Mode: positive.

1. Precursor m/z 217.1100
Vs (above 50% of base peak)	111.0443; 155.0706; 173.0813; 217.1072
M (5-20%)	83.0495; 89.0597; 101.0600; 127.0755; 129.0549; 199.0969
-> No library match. Formula: undetermined. Low-mass fragments fit 83.0495 C5H7O+. RT 4.8 min.

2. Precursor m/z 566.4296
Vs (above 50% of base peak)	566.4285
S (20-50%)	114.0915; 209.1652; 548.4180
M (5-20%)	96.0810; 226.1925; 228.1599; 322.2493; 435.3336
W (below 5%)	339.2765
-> [M+H]+ of C30H55N5O5; best candidate, uncertain: O=C1CCCCCNC(=O)CCCCCNC(=O)CCCCCNC(=O)CCCCCNC(=O)CCCCCN1. RT 4.8 min.
Peaks: m/z 566.4285 C30H56N5O5+ (precursor); m/z 548.4180 C30H54N5O4+ loss of H2O; m/z 435.3336 C24H43N4O3+ loss of C6H13NO2; m/z 339.2765 C18H35N4O2+; m/z 322.2493 C18H32N3O2+; m/z 228.1599 C12H22NO3+; m/z 226.1925 C12H24N3O+; m/z 209.1652 C12H21N2O+; m/z 114.0915 C6H12NO+; m/z 96.0810 C6H10N+
Chance of each structure for C30H55N5O5 [M+H]+: O=C1CCCCCNC(=O)CCCCCNC(=O)CCCCCNC(=O)CCCCCNC(=O)CCCCCN1 (58%); none of these (42%)

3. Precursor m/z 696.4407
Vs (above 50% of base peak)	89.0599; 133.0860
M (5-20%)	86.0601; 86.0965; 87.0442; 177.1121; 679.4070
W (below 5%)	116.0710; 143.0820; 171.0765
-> Likely HO-PEG15-OH, OCCOCCOCCOCCOCCOCCOCCOCCOCCOCCOCCOCCOCCOCCOCCO (C30H62O16, [M+NH4]+). Likely class: Organooxygen compounds. RT 4.9 min.
Peaks: m/z 177.1121 C8H17O4+ from *CCOCCOCCOCCO; m/z 133.0860 C6H13O3+ from *CCOCCOCCO; m/z 89.0599 C4H9O2+ from *CCOCCO; m/z 87.0442 C4H7O2+
Chance of each structure for C30H62O16 [M+NH4]+: HO-PEG15-OH, OCCOCCOCCOCCOCCOCCOCCOCCOCCOCCOCCOCCOCCOCCOCCO (86%); none of these (14%)

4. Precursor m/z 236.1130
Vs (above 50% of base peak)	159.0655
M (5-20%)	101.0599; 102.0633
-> Likely triacetin, CC(=O)OCC(COC(C)=O)OC(C)=O (C9H14O6, [M+NH4]+). RT 5.1 min.
Peaks: m/z 159.0655 C7H11O4+ loss of C2H7NO2; m/z 101.0599 C5H9O2+ loss of C4H9NO4
Chance of each structure for C9H14O6 [M+NH4]+: triacetin, CC(=O)OCC(COC(C)=O)OC(C)=O (73%); 1,1-diacetyloxypropan-2-yl acetate, CC(=O)OC(C)C(OC(C)=O)OC(C)=O (6%); none of these (21%)

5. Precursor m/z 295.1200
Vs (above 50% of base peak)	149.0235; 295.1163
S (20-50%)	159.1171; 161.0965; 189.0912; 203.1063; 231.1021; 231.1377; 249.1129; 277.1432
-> C15H19O6+; most likely C15H18O6 as [M+H]+. No structure assigned. RT 5.2 min.
Peaks: m/z 295.1163 C15H19O6+ (precursor); m/z 249.1129 C14H17O4+ loss of CH2O2; m/z 231.1021 C14H15O3+ loss of CH2O2 + H2O; m/z 203.1063 C13H15O2+ loss of C2H4O4; m/z 189.0912 C12H13O2+ loss of C3H6O4; m/z 161.0965 C11H13O+ loss of C4H6O5; m/z 159.1171 C12H15+ loss of C3H4O6; m/z 149.0235 C8H5O3+ loss of C7H14O3

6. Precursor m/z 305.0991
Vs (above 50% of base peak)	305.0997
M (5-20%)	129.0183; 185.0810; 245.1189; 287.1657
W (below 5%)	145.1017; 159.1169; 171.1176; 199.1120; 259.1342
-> Ion formula probably C14H18NaO6+. A better scan would help confirm this. RT 5.3 min.
Peaks: m/z 305.0997 C14H18NaO6+ (precursor); m/z 185.0810 C9H13O4+ loss of C5H5NaO2; m/z 159.1169 C12H15+ loss of C2H3NaO6; m/z 145.1017 C11H13+ loss of C3H5NaO6; m/z 129.0183 C5H5O4+ loss of C9H13NaO2

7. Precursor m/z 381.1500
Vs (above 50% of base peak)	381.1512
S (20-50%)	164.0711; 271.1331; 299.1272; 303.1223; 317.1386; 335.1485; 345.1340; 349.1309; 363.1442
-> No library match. Formula: undetermined. RT 5.4 min.

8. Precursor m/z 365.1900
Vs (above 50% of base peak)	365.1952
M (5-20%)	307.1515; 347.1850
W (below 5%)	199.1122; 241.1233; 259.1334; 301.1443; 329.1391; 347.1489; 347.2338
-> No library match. Formula: undetermined. RT 5.5 min.

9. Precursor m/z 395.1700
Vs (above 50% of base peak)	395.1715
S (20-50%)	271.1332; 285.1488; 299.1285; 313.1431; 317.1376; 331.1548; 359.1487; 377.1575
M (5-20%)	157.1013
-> C20H27O8+; most likely C20H26O8 as [M+H]+. No structure assigned. RT 5.8 min.
Peaks: m/z 395.1715 C20H27O8+ (precursor); m/z 359.1487 C20H23O6+ loss of 2 H2O; m/z 331.1548 C19H23O5+ loss of CH2O2 + H2O; m/z 317.1376 C18H21O5+ loss of C2H6O3; m/z 313.1431 C19H21O4+ loss of CH6O4; m/z 299.1285 C18H19O4+ loss of C2H8O4; m/z 285.1488 C18H21O3+ loss of C2H6O5; m/z 271.1332 C17H19O3+ loss of C3H8O5; m/z 157.1013 C12H13+

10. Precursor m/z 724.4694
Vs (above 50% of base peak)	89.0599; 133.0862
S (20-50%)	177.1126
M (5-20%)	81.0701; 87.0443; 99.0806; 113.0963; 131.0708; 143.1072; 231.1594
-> C32H70NO16+; most likely C32H66O16 as [M+NH4]+. No structure assigned. A better scan would help confirm this. RT 5.8 min.
Peaks: m/z 231.1594 C12H23O4+; m/z 177.1126 C8H17O4+; m/z 143.1072 C8H15O2+; m/z 133.0862 C6H13O3+; m/z 131.0708 C6H11O3+; m/z 113.0963 C7H13O+; m/z 99.0806 C6H11O+; m/z 89.0599 C4H9O2+; m/z 87.0443 C4H7O2+; m/z 81.0701 C6H9+

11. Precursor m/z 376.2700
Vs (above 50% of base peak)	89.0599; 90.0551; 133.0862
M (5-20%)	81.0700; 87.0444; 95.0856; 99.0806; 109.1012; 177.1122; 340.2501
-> C19H38NO6+; most likely C19H37NO6 as [M+H]+. No structure assigned. RT 5.8 min.
Peaks: m/z 340.2501 C19H34NO4+ loss of 2 H2O; m/z 177.1122 C8H17O4+ loss of C11H21NO2; m/z 133.0862 C6H13O3+; m/z 109.1012 C8H13+; m/z 99.0806 C6H11O+; m/z 95.0856 C7H11+; m/z 90.0551 C3H8NO2+; m/z 89.0599 C4H9O2+; m/z 87.0444 C4H7O2+; m/z 81.0700 C6H9+

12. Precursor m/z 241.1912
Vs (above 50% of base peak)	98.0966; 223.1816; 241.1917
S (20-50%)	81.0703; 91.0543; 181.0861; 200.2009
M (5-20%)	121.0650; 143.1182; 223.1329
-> C13H25N2O2+; most likely C13H24N2O2 as [M+H]+. No structure assigned. RT 5.9 min.
Peaks: m/z 241.1917 C13H25N2O2+ (precursor); m/z 223.1816 C13H23N2O+ loss of H2O; m/z 143.1182 C7H15N2O+ loss of C6H10O; m/z 121.0650 C8H9O+ loss of C5H16N2O; m/z 98.0966 C6H12N+ loss of C7H13NO2; m/z 91.0543 C7H7+ loss of C6H18N2O2; m/z 81.0703 C6H9+ loss of C7H16N2O2

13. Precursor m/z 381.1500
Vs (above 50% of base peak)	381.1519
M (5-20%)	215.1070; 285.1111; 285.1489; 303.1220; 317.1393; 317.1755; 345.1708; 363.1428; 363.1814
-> Reads as calcium adduct ion (CaC14H31NO6S+). RT 5.9 min.

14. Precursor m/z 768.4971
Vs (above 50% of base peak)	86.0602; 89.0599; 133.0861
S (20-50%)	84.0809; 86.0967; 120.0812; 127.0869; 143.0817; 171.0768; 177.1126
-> Composition C34H74NO17+; not identified further. Likely class: Organooxygen compounds. A better scan would help confirm this. RT 5.9 min.
Peaks: m/z 177.1126 C8H17O4+; m/z 133.0861 C6H13O3+; m/z 89.0599 C4H9O2+

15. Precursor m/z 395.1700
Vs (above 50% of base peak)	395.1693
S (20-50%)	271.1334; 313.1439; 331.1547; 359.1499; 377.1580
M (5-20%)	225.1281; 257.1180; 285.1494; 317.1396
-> C20H27O8+; most likely C20H26O8 as [M+H]+. No structure assigned. RT 5.9 min.
Peaks: m/z 395.1693 C20H27O8+ (precursor); m/z 359.1499 C20H23O6+ loss of 2 H2O; m/z 331.1547 C19H23O5+ loss of CH2O2 + H2O; m/z 317.1396 C18H21O5+ loss of C2H6O3; m/z 313.1439 C19H21O4+ loss of CH6O4; m/z 285.1494 C18H21O3+ loss of C2H6O5; m/z 271.1334 C17H19O3+ loss of C3H8O5; m/z 257.1180 C16H17O3+ loss of C4H10O5; m/z 225.1281 C16H17O+ loss of C4H10O7

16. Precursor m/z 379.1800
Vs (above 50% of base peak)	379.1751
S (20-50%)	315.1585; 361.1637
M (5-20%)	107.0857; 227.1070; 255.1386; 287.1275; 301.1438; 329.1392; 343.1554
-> Reads as calcium adduct ion (CaC16H34NO4Cl+). RT 6.1 min.

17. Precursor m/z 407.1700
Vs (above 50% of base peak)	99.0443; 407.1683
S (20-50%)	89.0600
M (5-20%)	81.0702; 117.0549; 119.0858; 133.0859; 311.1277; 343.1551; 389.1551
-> C21H27O8+; most likely C21H26O8 as [M+H]+. No structure assigned. RT 6.1 min.
Peaks: m/z 407.1683 C21H27O8+ (precursor); m/z 343.1551 C20H23O5+ loss of CH2O2 + H2O; m/z 311.1277 C19H19O4+ loss of C2H8O4; m/z 133.0859 C6H13O3+; m/z 119.0858 C9H11+; m/z 117.0549 C5H9O3+; m/z 99.0443 C5H7O2+; m/z 89.0600 C4H9O2+; m/z 81.0702 C6H9+

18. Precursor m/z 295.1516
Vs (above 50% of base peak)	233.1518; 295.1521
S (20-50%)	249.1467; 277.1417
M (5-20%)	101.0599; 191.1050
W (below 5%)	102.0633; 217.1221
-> Ion formula probably C14H24NaO5+. RT 6.2 min.
Peaks: m/z 295.1521 C14H24NaO5+ (precursor); m/z 277.1417 C14H22NaO4+ loss of H2O; m/z 249.1467 C13H22NaO3+ loss of CH2O2; m/z 233.1518 C13H22NaO2+ loss of CH2O3; m/z 217.1221 C14H17O2+ loss of H7NaO3; m/z 191.1050 C10H16NaO2+ loss of C4H8O3; m/z 101.0599 C5H9O2+ loss of C9H15NaO3

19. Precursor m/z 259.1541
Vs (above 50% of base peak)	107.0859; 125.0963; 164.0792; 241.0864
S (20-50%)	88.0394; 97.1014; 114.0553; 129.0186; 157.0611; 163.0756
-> C13H23O5+; most likely C13H22O5 as [M+H]+. No structure assigned. RT 6.2 min.
Peaks: m/z 163.0756 C10H11O2+ loss of C3H12O3; m/z 129.0186 C5H5O4+ loss of C8H18O; m/z 125.0963 C8H13O+ loss of C5H10O4; m/z 107.0859 C8H11+ loss of C5H12O5; m/z 97.1014 C7H13+ loss of C6H10O5

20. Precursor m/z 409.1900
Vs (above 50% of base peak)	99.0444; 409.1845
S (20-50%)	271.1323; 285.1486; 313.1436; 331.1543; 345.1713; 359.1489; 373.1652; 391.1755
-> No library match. Formula: undetermined. Low-mass fragments fit 99.0444 C5H7O2+. RT 6.3 min.

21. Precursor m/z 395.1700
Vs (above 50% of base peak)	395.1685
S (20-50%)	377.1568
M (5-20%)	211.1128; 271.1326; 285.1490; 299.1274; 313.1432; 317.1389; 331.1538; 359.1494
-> C20H27O8+; most likely C20H26O8 as [M+H]+. No structure assigned. RT 6.4 min.
Peaks: m/z 395.1685 C20H27O8+ (precursor); m/z 359.1494 C20H23O6+ loss of 2 H2O; m/z 331.1538 C19H23O5+ loss of CH2O2 + H2O; m/z 317.1389 C18H21O5+ loss of C2H6O3; m/z 313.1432 C19H21O4+ loss of CH6O4; m/z 299.1274 C18H19O4+ loss of C2H8O4; m/z 285.1490 C18H21O3+ loss of C2H6O5; m/z 271.1326 C17H19O3+ loss of C3H8O5; m/z 211.1128 C15H15O+ loss of C5H12O7

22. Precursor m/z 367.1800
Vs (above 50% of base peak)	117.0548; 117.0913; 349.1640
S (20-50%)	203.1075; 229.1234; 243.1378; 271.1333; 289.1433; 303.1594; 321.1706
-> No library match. Formula: undetermined. Low-mass fragments fit 117.0913 C6H13O2+, 117.0548 C5H9O3+. RT 6.4 min.

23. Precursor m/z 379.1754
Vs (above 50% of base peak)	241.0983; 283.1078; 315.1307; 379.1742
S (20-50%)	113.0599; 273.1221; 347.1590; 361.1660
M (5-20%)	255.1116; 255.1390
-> C20H27O7+; most likely C20H26O7 as [M+H]+. No structure assigned. RT 6.4 min.

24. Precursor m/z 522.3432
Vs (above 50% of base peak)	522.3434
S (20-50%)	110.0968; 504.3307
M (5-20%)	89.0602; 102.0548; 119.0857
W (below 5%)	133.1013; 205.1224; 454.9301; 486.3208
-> Ion formula probably C29H48NO7+. A better scan would help confirm this. RT 6.6 min.
Peaks: m/z 522.3434 C29H48NO7+ (precursor); m/z 504.3307 C29H46NO6+ loss of H2O; m/z 486.3208 C29H44NO5+ loss of 2 H2O; m/z 205.1224 C13H17O2+; m/z 133.1013 C10H13+; m/z 119.0857 C9H11+; m/z 110.0968 C7H12N+; m/z 102.0548 C4H8NO2+

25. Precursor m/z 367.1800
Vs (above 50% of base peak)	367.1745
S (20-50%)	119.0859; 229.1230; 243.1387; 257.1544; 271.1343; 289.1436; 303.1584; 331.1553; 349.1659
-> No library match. Formula: undetermined. Low-mass fragments fit 119.0859 C9H11+. RT 6.7 min.

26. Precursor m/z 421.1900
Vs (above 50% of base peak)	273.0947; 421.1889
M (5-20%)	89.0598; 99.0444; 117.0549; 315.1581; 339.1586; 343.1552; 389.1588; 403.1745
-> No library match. Formula: undetermined. Low-mass fragments fit 117.0549 C5H9O3+, 99.0444 C5H7O2+, 89.0598 C4H9O2+. RT 6.7 min.

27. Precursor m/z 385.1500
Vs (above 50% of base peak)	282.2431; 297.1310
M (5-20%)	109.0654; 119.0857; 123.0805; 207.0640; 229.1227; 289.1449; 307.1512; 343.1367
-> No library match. Formula: undetermined. Low-mass fragments fit 119.0857 C9H11+, 109.0654 C7H9O+. RT 6.9 min.

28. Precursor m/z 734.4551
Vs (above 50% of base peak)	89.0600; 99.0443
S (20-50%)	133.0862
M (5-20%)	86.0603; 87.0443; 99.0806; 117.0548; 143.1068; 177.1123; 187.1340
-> C33H68NO16+; most likely C33H64O16 as [M+NH4]+. No structure assigned. A better scan would help confirm this. RT 7.0 min.
Peaks: m/z 187.1340 C10H19O3+; m/z 177.1123 C8H17O4+; m/z 143.1068 C8H15O2+; m/z 133.0862 C6H13O3+; m/z 117.0548 C5H9O3+; m/z 99.0806 C6H11O+; m/z 99.0443 C5H7O2+; m/z 89.0600 C4H9O2+; m/z 87.0443 C4H7O2+

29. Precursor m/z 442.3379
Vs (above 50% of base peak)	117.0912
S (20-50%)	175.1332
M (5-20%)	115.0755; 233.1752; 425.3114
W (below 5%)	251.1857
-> Likely PPG (7), CC(O)COC(C)COC(C)COC(C)COC(C)COC(C)COC(C)CO (C21H44O8, [M+NH4]+). RT 7.0 min.
Peaks: m/z 425.3114 C21H45O8+ loss of NH3; m/z 251.1857 C12H27O5+ loss of C9H21NO3; m/z 233.1752 C12H25O4+; m/z 175.1332 C9H19O3+; m/z 117.0912 C6H13O2+; m/z 115.0755 C6H11O2+
Chance of each structure for C21H44O8 [M+NH4]+: PPG (7), CC(O)COC(C)COC(C)COC(C)COC(C)COC(C)COC(C)CO (76%); CC(O)COCC(C)OCC(C)OCC(C)OCC(C)OCC(C)OCC(C)O (4%); none of these (20%)

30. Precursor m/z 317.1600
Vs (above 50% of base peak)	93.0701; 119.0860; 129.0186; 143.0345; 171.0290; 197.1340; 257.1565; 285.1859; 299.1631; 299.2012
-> C15H25O7+; most likely C15H24O7 as [M+H]+. No structure assigned. A better scan would help confirm this. RT 7.1 min.
Peaks: m/z 171.0290 C7H7O5+ loss of C8H18O2; m/z 143.0345 C6H7O4+ loss of C9H18O3; m/z 129.0186 C5H5O4+ loss of C10H20O3; m/z 119.0860 C9H11+ loss of C6H14O7; m/z 93.0701 C7H9+

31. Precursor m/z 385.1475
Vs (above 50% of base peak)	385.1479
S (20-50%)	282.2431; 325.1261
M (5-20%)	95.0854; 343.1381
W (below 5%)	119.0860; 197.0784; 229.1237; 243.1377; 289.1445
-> Ion formula probably C16H26NaO9+. RT 7.4 min.
Peaks: m/z 385.1479 C16H26NaO9+ (precursor); m/z 325.1261 C14H22NaO7+ loss of C2H4O2; m/z 229.1237 C15H17O2+ loss of CH9NaO7; m/z 197.0784 C8H14NaO4+ loss of C8H12O5; m/z 119.0860 C9H11+; m/z 95.0854 C7H11+

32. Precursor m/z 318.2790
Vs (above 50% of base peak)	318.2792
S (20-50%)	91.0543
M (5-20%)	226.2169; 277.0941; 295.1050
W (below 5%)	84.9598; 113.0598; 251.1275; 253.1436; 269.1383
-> C21H36NO+; most likely C21H36NO as [M]+. No structure assigned. A better scan would help confirm this. RT 7.8 min.
Peaks: m/z 318.2792 C21H36NO+ (precursor); m/z 226.2169 C14H28NO+ loss of C7H8; m/z 91.0543 C7H7+
Chance of each structure for C21H36NO [M]+: CCCCCCC(=O)CCCCC[N+](C)(C)Cc1ccccc1 (in silico) (16%); none of these (84%)

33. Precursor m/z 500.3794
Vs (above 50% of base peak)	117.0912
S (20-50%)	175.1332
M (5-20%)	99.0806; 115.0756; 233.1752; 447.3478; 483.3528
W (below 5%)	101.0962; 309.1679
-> Likely PPG (8), CC(O)COC(C)COC(C)COC(C)COC(C)COC(C)COC(C)COC(C)CO (C24H50O9, [M+NH4]+). Likely class: Organooxygen compounds. RT 7.8 min.
Peaks: m/z 483.3528 C24H51O9+ loss of NH3; m/z 233.1752 C12H25O4+; m/z 175.1332 C9H19O3+; m/z 117.0912 C6H13O2+; m/z 115.0756 C6H11O2+; m/z 101.0962 C6H13O+; m/z 99.0806 C6H11O+
Chance of each structure for C24H50O9 [M+NH4]+: PPG (8), CC(O)COC(C)COC(C)COC(C)COC(C)COC(C)COC(C)COC(C)CO (77%); OCCCOCCCOCCCOCCCOCCCOCCCOCCCOCCCO (5%); CC(O)COC(C)COC(C)COC(C)COCC(C)OCC(C)OCC(C)OCC(C)O (4%); none of these (14%)

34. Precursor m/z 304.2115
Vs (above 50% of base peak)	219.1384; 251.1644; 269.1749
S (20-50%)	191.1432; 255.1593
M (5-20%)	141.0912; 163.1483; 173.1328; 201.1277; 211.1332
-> C15H30NO5+; most likely C15H26O5 as [M+NH4]+. No structure assigned. A better scan would help confirm this. RT 7.9 min.
Peaks: m/z 269.1749 C15H25O4+ loss of H2O + NH3; m/z 255.1593 C14H23O4+ loss of CH7NO; m/z 251.1644 C15H23O3+ loss of 2 H2O + NH3; m/z 219.1384 C14H19O2+ loss of CH11NO3; m/z 211.1332 C12H19O3+ loss of C3H11NO2; m/z 201.1277 C14H17O+ loss of CH13NO4; m/z 191.1432 C13H19O+ loss of C2H11NO4; m/z 173.1328 C13H17+ loss of C2H13NO5; m/z 163.1483 C12H19+ loss of C3H11NO5; m/z 141.0912 C8H13O2+ loss of C7H17NO3

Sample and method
Source given for the study: environmental samples
Acquired on: Q Exactive
Run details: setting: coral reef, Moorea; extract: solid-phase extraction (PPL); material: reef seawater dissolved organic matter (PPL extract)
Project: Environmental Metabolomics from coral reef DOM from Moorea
